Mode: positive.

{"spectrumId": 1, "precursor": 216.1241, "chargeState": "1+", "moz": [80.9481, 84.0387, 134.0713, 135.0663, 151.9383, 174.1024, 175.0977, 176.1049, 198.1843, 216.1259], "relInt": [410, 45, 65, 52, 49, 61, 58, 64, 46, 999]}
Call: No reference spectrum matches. No formula scored well. tR 5.9 min.

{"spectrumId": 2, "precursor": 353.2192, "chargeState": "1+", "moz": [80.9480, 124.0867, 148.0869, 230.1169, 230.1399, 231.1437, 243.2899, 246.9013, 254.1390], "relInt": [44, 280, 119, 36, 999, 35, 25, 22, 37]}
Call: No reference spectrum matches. No formula scored well. tR 5.9 min.

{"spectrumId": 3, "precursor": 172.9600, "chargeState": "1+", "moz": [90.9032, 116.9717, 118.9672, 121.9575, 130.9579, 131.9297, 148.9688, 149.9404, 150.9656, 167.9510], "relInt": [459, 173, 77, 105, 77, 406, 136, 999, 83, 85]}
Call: Reads as inorganic or metal-containing ion. Estimated probability 0.80. tR 5.9 min.

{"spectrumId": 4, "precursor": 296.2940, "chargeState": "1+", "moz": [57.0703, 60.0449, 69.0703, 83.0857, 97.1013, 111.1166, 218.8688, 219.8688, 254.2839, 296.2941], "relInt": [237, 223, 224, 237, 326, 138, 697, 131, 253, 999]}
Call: Ion formula probably C19H38NO+. This spectrum alone may not be enough to confirm it. Estimated probability 0.55. tR 5.9 min.
Peaks: 296.2941 precursor; 254.2839 C17H36N+ (loss of C2H2O); 111.1166 C8H15+ (loss of C11H23NO); 97.1013 C7H13+ (loss of C12H25NO); 83.0857 C6H11+; 69.0703 C5H9+; 60.0449 C2H6NO+; 57.0703 C4H9+

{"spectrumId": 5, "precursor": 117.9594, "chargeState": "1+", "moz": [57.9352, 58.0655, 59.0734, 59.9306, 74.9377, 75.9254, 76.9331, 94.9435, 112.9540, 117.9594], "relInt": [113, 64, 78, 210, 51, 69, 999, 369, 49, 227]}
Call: Reads as inorganic or metal-containing ion. Estimated probability 0.80. tR 6.0 min.

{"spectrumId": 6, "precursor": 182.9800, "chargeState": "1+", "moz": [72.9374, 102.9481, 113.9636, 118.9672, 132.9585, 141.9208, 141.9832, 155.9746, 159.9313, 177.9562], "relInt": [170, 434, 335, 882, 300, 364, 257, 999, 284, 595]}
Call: Reads as inorganic or metal-containing ion. Estimated probability 0.80. tR 6.0 min.

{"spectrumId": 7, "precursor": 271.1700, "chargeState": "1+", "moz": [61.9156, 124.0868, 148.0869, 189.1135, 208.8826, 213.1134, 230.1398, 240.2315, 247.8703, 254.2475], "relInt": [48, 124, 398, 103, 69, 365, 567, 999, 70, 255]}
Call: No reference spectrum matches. No formula scored well. tR 6.0 min.

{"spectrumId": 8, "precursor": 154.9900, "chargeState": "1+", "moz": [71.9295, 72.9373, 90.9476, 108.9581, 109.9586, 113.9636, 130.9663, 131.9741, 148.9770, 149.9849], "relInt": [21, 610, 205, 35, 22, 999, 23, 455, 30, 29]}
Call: Reads as inorganic or metal-containing ion. Estimated probability 0.80. tR 6.0 min.

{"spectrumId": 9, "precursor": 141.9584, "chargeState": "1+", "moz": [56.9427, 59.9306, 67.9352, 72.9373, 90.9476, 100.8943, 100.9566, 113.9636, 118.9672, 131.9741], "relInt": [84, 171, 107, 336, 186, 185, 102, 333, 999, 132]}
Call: Reads as inorganic or metal-containing ion. Estimated probability 0.80. tR 6.0 min.

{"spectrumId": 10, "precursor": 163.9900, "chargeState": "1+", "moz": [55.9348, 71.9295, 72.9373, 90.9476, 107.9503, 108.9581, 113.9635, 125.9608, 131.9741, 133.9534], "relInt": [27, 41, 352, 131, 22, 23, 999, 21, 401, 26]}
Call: Reads as inorganic or metal-containing ion. Estimated probability 0.80. tR 6.0 min.

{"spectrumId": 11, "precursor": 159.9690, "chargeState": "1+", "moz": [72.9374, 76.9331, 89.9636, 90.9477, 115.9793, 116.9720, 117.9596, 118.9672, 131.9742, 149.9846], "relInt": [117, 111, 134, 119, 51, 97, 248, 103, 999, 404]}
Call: Reads as inorganic or metal-containing ion. Estimated probability 0.80. tR 6.1 min.

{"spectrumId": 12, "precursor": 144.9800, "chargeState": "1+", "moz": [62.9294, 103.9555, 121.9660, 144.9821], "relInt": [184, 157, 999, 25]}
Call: Reads as inorganic or metal-containing ion. This scan alone may not settle the call. Estimated probability 0.78. tR 6.1 min.

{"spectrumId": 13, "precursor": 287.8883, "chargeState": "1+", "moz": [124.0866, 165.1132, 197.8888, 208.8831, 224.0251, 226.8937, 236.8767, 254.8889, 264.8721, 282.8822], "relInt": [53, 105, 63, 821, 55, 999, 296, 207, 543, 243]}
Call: Reads as inorganic or metal-containing ion. Estimated probability 0.80. tR 6.2 min.

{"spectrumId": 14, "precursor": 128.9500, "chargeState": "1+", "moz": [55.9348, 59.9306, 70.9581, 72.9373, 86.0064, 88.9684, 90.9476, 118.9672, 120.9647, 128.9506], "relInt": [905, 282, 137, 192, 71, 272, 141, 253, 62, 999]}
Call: Reads as inorganic or metal-containing ion. Estimated probability 0.80. tR 6.2 min.

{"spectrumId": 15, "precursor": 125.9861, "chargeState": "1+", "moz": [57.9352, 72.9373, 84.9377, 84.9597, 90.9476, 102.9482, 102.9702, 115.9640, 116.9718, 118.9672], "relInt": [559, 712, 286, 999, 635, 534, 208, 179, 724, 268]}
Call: Reads as inorganic or metal-containing ion. Estimated probability 0.80. tR 6.3 min.

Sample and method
Instrument: Q Exactive
Study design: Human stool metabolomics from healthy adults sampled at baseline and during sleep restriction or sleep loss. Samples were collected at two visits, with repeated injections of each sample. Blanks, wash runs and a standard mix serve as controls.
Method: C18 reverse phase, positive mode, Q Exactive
Run type: blank
Project: ONR Primary - Stool
Keywords: metabolomics, GNPS, Humans, Sleep
Repository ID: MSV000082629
